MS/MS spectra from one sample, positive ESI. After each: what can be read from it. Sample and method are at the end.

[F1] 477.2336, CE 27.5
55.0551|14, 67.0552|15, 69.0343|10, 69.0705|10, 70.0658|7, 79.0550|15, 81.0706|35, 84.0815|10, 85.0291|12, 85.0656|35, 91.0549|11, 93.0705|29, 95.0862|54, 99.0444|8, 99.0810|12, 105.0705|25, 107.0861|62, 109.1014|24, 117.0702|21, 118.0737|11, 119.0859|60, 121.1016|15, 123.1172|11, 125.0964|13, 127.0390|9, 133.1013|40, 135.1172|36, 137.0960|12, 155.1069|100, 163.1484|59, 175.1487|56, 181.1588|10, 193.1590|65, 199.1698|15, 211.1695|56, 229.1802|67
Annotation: Small ions: 163.1484 C12H19+, 155.1069 C9H15O2+, 137.0960 C9H13O+, 135.1172 C10H15+, 133.1013 C10H13+, 127.0390 C6H7O3+, 125.0964 C8H13O+, 123.1172 C9H15+, 121.1016 C9H13+, 119.0859 C9H11+, 117.0702 C9H9+, 109.1014 C8H13+, 107.0861 C8H11+, 105.0705 C8H9+, 99.0810 C6H11O+, 99.0444 C5H7O2+, 95.0862 C7H11+, 93.0705 C7H9+, 91.0549 C7H7+, 85.0291 C4H5O2+, 69.0705 C5H9+.

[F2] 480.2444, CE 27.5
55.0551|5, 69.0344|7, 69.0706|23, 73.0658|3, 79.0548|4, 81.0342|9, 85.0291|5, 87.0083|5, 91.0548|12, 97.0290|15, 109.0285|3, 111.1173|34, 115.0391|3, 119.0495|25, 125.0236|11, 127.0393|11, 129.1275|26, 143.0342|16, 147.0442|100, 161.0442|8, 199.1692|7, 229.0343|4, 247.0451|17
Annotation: Best ion formula, uncertain: C21H38NO11+. Estimated probability 0.63.
Fragment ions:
  247.0451: C9H11O8+
  199.1692: C12H23O2+
  161.0442: C6H9O5+
  147.0442: C9H7O2+
  143.0342: C6H7O4+
  129.1275: C8H17O+
  127.0393: C6H7O3+
  125.0236: C6H5O3+
  119.0495: C8H7O+
  111.1173: C8H15+
  97.0290: C5H5O2+
  91.0548: C7H7+
  87.0083: C3H3O3+
  85.0291: C4H5O2+
  81.0342: C5H5O+
  69.0706: C5H9+
  69.0344: C4H5O+
  55.0551: C4H7+

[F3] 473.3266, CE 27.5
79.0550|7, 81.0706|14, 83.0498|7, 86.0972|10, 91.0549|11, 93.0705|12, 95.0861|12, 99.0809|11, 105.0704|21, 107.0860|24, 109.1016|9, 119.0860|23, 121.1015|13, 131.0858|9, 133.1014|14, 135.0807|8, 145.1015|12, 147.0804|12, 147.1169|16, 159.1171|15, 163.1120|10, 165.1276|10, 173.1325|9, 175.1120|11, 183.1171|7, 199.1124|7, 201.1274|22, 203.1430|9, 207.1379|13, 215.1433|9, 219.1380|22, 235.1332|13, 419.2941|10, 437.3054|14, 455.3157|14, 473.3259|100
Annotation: Losses from the precursor: H2O to 455.3157, 2 H2O to 437.3054. Small ions: 173.1325 C13H17+, 165.1276 C11H17O+, 163.1120 C11H15O+, 159.1171 C12H15+, 147.1169 C11H15+, 147.0804 C10H11O+, 145.1015 C11H13+, 135.0807 C9H11O+, 133.1014 C10H13+, 131.0858 C10H11+, 121.1015 C9H13+, 119.0860 C9H11+, 109.1016 C8H13+, 107.0860 C8H11+, 105.0704 C8H9+, 99.0809 C6H11O+, 95.0861 C7H11+, 93.0705 C7H9+, 91.0549 C7H7+, 83.0498 C5H7O+, 81.0706 C6H9+. Commonly read as 91.0549 (benzyl or tropylium), though other structures fit.

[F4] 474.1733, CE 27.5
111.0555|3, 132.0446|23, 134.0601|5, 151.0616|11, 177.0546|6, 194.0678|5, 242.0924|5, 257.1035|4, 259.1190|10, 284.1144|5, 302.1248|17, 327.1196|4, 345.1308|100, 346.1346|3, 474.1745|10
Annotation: Likely Folinic acid, Nc1nc(=O)c2c([nH]1)NCC(CNc1ccc(C(=O)NC(CCC(=O)O)C(=O)O)cc1)N2C=O (C20H23N7O7, [M+H]+). Estimated probability 0.71.
Possible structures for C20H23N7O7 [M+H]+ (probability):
  Folinic acid, Nc1nc(=O)c2c([nH]1)NCC(CNc1ccc(C(=O)NC(CCC(=O)O)C(=O)O)cc1)N2C=O, p=0.71
  not listed, p=0.29
Fragment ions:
  474.1745: precursor
  345.1308: C15H17N6O4+ (loss of C5H7NO3)
  242.0924: C13H12N3O2+
  194.0678: C7H8N5O2+ (piece *C1CNc2[nH]c(N)nc(=O)c2N1C=O)
  177.0546: C10H9O3+
  151.0616: C6H7N4O+
  134.0601: C8H8NO+
  132.0446: C8H6NO+

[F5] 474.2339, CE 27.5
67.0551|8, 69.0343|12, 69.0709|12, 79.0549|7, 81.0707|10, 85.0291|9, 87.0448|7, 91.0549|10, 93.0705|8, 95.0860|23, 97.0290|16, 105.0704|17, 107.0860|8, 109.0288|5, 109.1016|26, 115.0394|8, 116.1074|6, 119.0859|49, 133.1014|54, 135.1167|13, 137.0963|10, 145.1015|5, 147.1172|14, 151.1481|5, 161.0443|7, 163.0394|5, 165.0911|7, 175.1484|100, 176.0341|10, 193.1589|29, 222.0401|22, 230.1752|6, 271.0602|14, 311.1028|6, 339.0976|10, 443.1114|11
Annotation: Best ion formula, uncertain: C22H36NO10+. Estimated probability 0.81.
Fragment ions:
  230.1752: C12H24NO3+
  222.0401: C10H8NO5+
  193.1589: C13H21O+
  176.0341: C9H6NO3+
  175.1484: C13H19+
  165.0911: C10H13O2+
  163.0394: C9H7O3+
  161.0443: C6H9O5+
  151.1481: C11H19+
  147.1172: C11H15+
  145.1015: C11H13+
  137.0963: C9H13O+
  135.1167: C10H15+
  133.1014: C10H13+
  119.0859: C9H11+
  115.0394: C5H7O3+
  109.1016: C8H13+
  109.0288: C6H5O2+
  107.0860: C8H11+
  105.0704: C8H9+
  97.0290: C5H5O2+
  95.0860: C7H11+
  93.0705: C7H9+
  91.0549: C7H7+
  87.0448: C4H7O2+
  85.0291: C4H5O2+
  81.0707: C6H9+
  79.0549: C6H7+
  69.0709: C5H9+
  69.0343: C4H5O+
  67.0551: C5H7+

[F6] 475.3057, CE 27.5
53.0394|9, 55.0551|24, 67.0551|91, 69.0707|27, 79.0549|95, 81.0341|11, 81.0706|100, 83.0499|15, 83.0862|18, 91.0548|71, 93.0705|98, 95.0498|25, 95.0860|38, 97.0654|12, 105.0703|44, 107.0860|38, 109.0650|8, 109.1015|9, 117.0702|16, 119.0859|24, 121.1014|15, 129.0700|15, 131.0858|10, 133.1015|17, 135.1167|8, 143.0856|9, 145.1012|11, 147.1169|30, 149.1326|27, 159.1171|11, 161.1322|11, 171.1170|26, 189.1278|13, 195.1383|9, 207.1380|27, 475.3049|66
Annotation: Best ion formula, uncertain: C28H43O6+. Estimated probability 0.59.
Fragment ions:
  475.3049: precursor
  207.1380: C13H19O2+
  195.1383: C12H19O2+
  189.1278: C13H17O+
  171.1170: C13H15+
  161.1322: C12H17+
  159.1171: C12H15+
  149.1326: C11H17+
  147.1169: C11H15+
  145.1012: C11H13+
  143.0856: C11H11+
  135.1167: C10H15+
  133.1015: C10H13+
  131.0858: C10H11+
  129.0700: C10H9+
  121.1014: C9H13+
  119.0859: C9H11+
  117.0702: C9H9+
  109.1015: C8H13+
  109.0650: C7H9O+
  107.0860: C8H11+
  105.0703: C8H9+
  97.0654: C6H9O+
  95.0860: C7H11+
  95.0498: C6H7O+
  93.0705: C7H9+
  91.0548: C7H7+
  83.0862: C6H11+
  83.0499: C5H7O+
  81.0706: C6H9+
  81.0341: C5H5O+
  79.0549: C6H7+
  69.0707: C5H9+
  67.0551: C5H7+
  55.0551: C4H7+
  53.0394: C4H5+

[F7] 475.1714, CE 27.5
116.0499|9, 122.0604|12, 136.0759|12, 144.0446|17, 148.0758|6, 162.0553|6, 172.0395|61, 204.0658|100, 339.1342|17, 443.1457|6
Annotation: Candidate ion formulas, none certain: C23H27N2O9+ 0.78. The first would be C23H26N2O9 as [M+H]+. Assuming C23H27N2O9+: main product ions: 443.1457 C22H23N2O8+, 339.1342 C19H19N2O4+, 204.0658 C11H10NO3+, 172.0395 C10H6NO2+, 162.0553 C9H8NO2+, 148.0758 C9H10NO+, 144.0446 C9H6NO+, 136.0759 C8H10NO+, 122.0604 C7H8NO+, 116.0499 C8H6N+.

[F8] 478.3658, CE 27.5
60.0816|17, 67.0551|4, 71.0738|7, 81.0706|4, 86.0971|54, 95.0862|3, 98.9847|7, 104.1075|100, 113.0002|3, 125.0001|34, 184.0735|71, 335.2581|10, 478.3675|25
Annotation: C25H53NO5P+; most likely C25H52NO5P as [M+H]+. No structure assigned. Estimated probability 0.82.
Fragment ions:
  478.3675: precursor
  184.0735: C5H15NO4P+
  125.0001: C2H6O4P+
  104.1075: C5H14NO+
  98.9847: H4O4P+
  86.0971: C5H12N+
  81.0706: C6H9+
  67.0551: C5H7+
  60.0816: C3H10N+

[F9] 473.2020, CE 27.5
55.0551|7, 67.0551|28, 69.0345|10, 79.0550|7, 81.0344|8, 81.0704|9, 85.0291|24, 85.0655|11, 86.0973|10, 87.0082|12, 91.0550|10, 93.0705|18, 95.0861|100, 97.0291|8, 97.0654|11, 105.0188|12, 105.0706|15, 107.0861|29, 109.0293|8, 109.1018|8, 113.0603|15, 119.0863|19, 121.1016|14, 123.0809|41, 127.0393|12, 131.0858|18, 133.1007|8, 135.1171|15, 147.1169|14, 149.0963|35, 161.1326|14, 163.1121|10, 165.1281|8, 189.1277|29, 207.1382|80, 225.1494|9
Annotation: Losses from the precursor: C12H20O10 to 149.0963. Small ions: 165.1281 C11H17O+, 163.1121 C11H15O+, 161.1326 C12H17+, 149.0963 C10H13O+, 147.1169 C11H15+, 135.1171 C10H15+, 131.0858 C10H11+, 127.0393 C6H7O3+, 123.0809 C8H11O+, 121.1016 C9H13+, 119.0863 C9H11+, 113.0603 C6H9O2+, 109.1018 C8H13+, 107.0861 C8H11+, 105.0706 C8H9+, 105.0188 C3H5O4+, 97.0654 C6H9O+, 97.0291 C5H5O2+, 95.0861 C7H11+, 93.0705 C7H9+, 87.0082 C3H3O3+, 81.0704 C6H9+.

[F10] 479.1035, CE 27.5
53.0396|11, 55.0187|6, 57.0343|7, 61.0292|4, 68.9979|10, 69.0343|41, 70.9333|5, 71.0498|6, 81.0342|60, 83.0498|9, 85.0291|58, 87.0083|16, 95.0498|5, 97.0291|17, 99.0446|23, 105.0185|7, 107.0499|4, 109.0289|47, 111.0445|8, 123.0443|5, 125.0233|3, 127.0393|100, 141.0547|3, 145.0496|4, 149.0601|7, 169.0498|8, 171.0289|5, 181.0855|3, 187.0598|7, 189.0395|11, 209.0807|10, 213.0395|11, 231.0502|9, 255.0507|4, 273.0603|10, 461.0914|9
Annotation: C18H23O15+; most likely C18H22O15 as [M+H]+. No structure assigned. Estimated probability 0.74.
Fragment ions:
  273.0603: C11H13O8+
  255.0507: C11H11O7+
  231.0502: C9H11O7+
  213.0395: C9H9O6+
  209.0807: C11H13O4+
  189.0395: C7H9O6+
  187.0598: C8H11O5+
  171.0289: C7H7O5+
  169.0498: C8H9O4+
  149.0601: C9H9O2+
  145.0496: C6H9O4+
  127.0393: C6H7O3+
  123.0443: C7H7O2+
  111.0445: C6H7O2+
  109.0289: C6H5O2+
  105.0185: C3H5O4+
  99.0446: C5H7O2+
  97.0291: C5H5O2+
  95.0498: C6H7O+
  87.0083: C3H3O3+
  85.0291: C4H5O2+
  83.0498: C5H7O+
  81.0342: C5H5O+
  71.0498: C4H7O+
  69.0343: C4H5O+
  68.9979: C3HO2+
  57.0343: C3H5O+
  55.0187: C3H3O+
  53.0396: C4H5+

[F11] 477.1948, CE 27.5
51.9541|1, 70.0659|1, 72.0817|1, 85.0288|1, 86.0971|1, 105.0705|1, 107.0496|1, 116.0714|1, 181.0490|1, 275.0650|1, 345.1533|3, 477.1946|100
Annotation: Losses from the precursor: C5H8O4 to 345.1533. Small ions: 116.0714 C5H10NO2+, 107.0496 C7H7O+, 105.0705 C8H9+, 86.0971 C5H12N+, 85.0288 C4H5O2+. Commonly read as 86.0971 (leucine or isoleucine immonium), though other structures fit.

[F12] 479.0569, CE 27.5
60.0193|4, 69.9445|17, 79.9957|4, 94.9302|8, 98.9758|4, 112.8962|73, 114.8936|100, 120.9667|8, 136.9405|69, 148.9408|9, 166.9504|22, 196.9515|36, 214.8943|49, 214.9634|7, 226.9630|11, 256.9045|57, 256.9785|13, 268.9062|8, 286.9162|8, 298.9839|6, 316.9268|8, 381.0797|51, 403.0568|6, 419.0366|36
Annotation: Reads as inorganic or metal-containing ion. Estimated probability 0.80.

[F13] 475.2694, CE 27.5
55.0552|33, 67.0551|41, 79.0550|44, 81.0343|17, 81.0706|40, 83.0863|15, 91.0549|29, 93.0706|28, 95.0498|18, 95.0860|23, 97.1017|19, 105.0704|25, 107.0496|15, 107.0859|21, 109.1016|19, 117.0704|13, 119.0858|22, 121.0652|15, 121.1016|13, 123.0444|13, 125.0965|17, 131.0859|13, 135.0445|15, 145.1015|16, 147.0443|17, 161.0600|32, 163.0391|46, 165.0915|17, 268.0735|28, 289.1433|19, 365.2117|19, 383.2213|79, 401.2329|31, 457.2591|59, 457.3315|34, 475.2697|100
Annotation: The ion is C27H39O7+. Estimated probability 0.97.
Fragment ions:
  475.2697: precursor
  457.2591: C27H37O6+ (loss of H2O)
  401.2329: C24H33O5+ (loss of C3H6O2)
  365.2117: C24H29O3+ (loss of C3H10O4)
  289.1433: C17H21O4+ (loss of C10H18O3)
  165.0915: C10H13O2+
  163.0391: C9H7O3+
  161.0600: C10H9O2+
  147.0443: C9H7O2+
  145.1015: C11H13+
  135.0445: C8H7O2+
  131.0859: C10H11+
  125.0965: C8H13O+
  123.0444: C7H7O2+
  121.1016: C9H13+
  121.0652: C8H9O+
  119.0858: C9H11+
  117.0704: C9H9+
  109.1016: C8H13+
  107.0859: C8H11+
  107.0496: C7H7O+
  105.0704: C8H9+
  97.1017: C7H13+
  95.0860: C7H11+
  95.0498: C6H7O+
  93.0706: C7H9+
  91.0549: C7H7+
  83.0863: C6H11+
  81.0706: C6H9+
  81.0343: C5H5O+
  79.0550: C6H7+
  67.0551: C5H7+
  55.0552: C4H7+

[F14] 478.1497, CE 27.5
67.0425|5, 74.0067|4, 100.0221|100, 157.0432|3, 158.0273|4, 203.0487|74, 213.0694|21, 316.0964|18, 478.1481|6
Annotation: Losses from the precursor: C6H10O5 to 316.0964. Candidate ion formulas, none certain: C18H28N3O10S+ 0.24.

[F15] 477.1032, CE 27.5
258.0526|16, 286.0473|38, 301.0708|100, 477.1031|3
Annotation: [M+H]+ of C22H20O12; a weak lead is Chrysoeriol glucuronide, COc1cc(-c2cc(=O)c3c(O)cc(OC4OC(C(=O)O)C(O)C(O)C4O)cc3o2)ccc1O or something close to it. Class: Flavonoids. Estimated probability 0.52.
Possible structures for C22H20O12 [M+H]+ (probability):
  Chrysoeriol glucuronide, COc1cc(-c2cc(=O)c3c(O)cc(OC4OC(C(=O)O)C(O)C(O)C4O)cc3o2)ccc1O, p=0.26
  Diosmetin 7-glucuronide, COc1ccc(-c2cc(=O)c3c(O)cc(OC4OC(C(=O)O)C(O)C(O)C4O)cc3o2)cc1O, p=0.17
  not listed, p=0.57
Fragment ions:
  477.1031: precursor
  301.0708: C16H13O6+ (loss of C6H8O6)
  286.0473: C15H10O6+•
  258.0526: C14H10O5+•

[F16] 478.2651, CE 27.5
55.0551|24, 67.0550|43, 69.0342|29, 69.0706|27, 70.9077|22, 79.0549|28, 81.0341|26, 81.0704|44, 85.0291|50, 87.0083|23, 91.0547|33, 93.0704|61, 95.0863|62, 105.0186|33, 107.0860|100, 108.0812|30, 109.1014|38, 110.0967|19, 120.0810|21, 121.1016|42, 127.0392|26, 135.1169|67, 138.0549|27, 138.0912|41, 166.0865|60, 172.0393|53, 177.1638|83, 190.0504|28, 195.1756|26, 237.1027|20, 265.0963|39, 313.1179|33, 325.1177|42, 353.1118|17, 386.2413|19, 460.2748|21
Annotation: Best ion formula, uncertain: C22H40NO10+. Estimated probability 0.59.
Fragment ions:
  195.1756: C13H23O+
  190.0504: C10H8NO3+
  177.1638: C13H21+
  172.0393: C10H6NO2+
  166.0865: C9H12NO2+
  135.1169: C10H15+
  127.0392: C6H7O3+
  121.1016: C9H13+
  109.1014: C8H13+
  107.0860: C8H11+
  105.0186: C3H5O4+
  95.0863: C7H11+
  93.0704: C7H9+
  91.0547: C7H7+
  87.0083: C3H3O3+
  85.0291: C4H5O2+
  81.0704: C6H9+
  81.0341: C5H5O+
  79.0549: C6H7+
  69.0706: C5H9+
  69.0342: C4H5O+
  67.0550: C5H7+
  55.0551: C4H7+

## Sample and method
Study organism: Perilla frutescens
Acquired on: Q Exactive
Data set: Reference metabolome of Perilla frutescens, several tissues, redundant spectra removed
